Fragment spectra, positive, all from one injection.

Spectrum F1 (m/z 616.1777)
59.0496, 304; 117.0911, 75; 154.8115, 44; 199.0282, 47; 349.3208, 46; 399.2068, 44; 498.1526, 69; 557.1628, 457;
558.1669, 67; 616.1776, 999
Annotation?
Fragments with one fitting formula: 117.0911 C6H13O2+, 59.0496 C3H7O+. No confident formula. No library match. Elutes at 324 s.

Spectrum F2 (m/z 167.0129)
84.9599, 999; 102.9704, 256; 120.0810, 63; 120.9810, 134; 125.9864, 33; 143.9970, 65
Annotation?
Reads as inorganic or metal-containing ion. Elutes at 329 s.

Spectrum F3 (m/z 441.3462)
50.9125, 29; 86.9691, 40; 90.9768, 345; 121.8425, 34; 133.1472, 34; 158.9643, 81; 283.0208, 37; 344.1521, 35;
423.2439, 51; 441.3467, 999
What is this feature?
The ion is C26H46N2NaO2+. This ion alone may not settle the call. Elutes at 332 s.

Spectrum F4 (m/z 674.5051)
57.0340, 21; 59.0497, 999 C3H7O+; 101.0958, 24; 115.0748, 29; 117.0914, 293 C6H13O2+; 175.1334, 131 C9H19O3+; 263.1057, 23; 327.7053, 27;
391.2975, 26; 510.9404, 25
Annotation?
[M+NH4]+ of C33H68O12, probably PPG (11), CC(O)COC(C)COC(C)COC(C)COC(C)COC(C)COC(C)COC(C)COC(C)COC(C)COC(C)CO. Elutes at 336 s.
Candidates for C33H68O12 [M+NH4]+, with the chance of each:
  PPG (11), CC(O)COC(C)COC(C)COC(C)COC(C)COC(C)COC(C)COC(C)COC(C)COC(C)COC(C)CO (82%)
  none of these (18%)

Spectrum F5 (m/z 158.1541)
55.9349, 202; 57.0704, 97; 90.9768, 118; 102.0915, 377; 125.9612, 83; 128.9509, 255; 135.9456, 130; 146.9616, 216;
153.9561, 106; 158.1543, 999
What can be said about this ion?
Likely formula C9H19NO ([M+H]+, ion C9H20NO+). Elutes at 336 s.

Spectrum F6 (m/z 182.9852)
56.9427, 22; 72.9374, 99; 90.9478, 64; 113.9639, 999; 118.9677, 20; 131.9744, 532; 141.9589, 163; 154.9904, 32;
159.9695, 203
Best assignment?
Reads as inorganic or metal-containing ion. Elutes at 337 s.

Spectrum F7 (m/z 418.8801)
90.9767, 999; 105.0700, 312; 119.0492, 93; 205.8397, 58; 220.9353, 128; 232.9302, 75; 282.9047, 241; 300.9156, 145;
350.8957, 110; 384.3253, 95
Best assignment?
Reads as inorganic or metal-containing ion. Elutes at 338 s.

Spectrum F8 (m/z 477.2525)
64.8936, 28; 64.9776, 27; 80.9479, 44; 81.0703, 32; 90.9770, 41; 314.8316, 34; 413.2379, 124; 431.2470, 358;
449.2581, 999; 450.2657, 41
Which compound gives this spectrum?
Mass differences fit CO to 449.2581, CH2O2 to 431.2470, CH2O2 + H2O to 413.2379. Tentative formulas, best first: C24H37N4O4S+ 0.30. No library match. Elutes at 339 s.

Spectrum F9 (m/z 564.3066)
79.0545, 74 C6H7+; 86.0967, 481 C5H12N+; 91.0544, 117 C7H7+; 93.0701, 84 C7H9+; 140.0683, 343 C5H11NNaO2+; 141.0716, 92; 146.9820, 999 C2H5NaO4P+; 381.2399, 210;
505.2331, 254 C25H39NaO7P+; 564.3075, 75 C28H48NNaO7P+ precursor
What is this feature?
Likely the lipid LPC 20:5 (C28H48NO7P, [M+Na]+). Elutes at 340 s.

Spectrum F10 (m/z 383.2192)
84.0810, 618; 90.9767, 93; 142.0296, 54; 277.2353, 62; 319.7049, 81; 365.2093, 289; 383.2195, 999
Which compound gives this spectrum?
Mass differences fit H2O to 365.2093. Fragments with one fitting formula: 84.0810 C5H10N+. Tentative formulas, best first: C19H31N2O6+ 0.11. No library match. Elutes at 341 s.

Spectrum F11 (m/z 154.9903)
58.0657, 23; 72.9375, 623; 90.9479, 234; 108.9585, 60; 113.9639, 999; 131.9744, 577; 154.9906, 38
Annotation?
Reads as inorganic or metal-containing ion. Elutes at 342 s.

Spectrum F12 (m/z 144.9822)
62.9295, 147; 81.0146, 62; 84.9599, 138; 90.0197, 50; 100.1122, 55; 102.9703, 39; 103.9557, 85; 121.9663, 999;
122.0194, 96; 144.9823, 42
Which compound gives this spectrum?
Reads as inorganic or metal-containing ion. Elutes at 342 s.

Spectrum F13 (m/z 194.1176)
58.0656, 174 C3H8N+; 89.0599, 12; 107.0491, 25 C7H7O+; 135.0442, 537 C8H7O2+; 136.0474, 13; 194.1178, 999 C11H16NO2+ precursor
What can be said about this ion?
[M]+ of C11H16NO2; best candidate, uncertain: (4-carboxyphenyl)methyl-trimethylazanium, C[N+](C)(C)Cc1ccc(C(=O)O)cc1. Elutes at 345 s.
Candidates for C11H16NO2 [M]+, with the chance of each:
  (4-carboxyphenyl)methyl-trimethylazanium, C[N+](C)(C)Cc1ccc(C(=O)O)cc1 (58%)
  (3-carboxyphenyl)methyl-trimethylazanium, C[N+](C)(C)Cc1cccc(C(=O)O)c1 (6%)
  none of these (36%)

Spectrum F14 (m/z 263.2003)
79.0545, 577 C6H7+; 81.0701, 511 C6H9+; 91.0544, 573 C7H7+; 93.0700, 999 C7H9+; 105.0700, 678 C8H9+; 107.0857, 502 C8H11+; 119.0857, 910 C9H11+; 133.1014, 985 C10H13+;
147.1169, 594 C11H15+; 263.2006, 803 C17H27O2+ precursor
Which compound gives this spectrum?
Tentatively the lipid FA 17:3;O (C17H28O3, [M+H-H2O]+). Elutes at 347 s.

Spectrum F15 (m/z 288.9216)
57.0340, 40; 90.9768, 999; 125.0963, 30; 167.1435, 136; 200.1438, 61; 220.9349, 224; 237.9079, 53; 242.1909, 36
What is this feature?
Reads as inorganic or metal-containing ion. Elutes at 348 s.
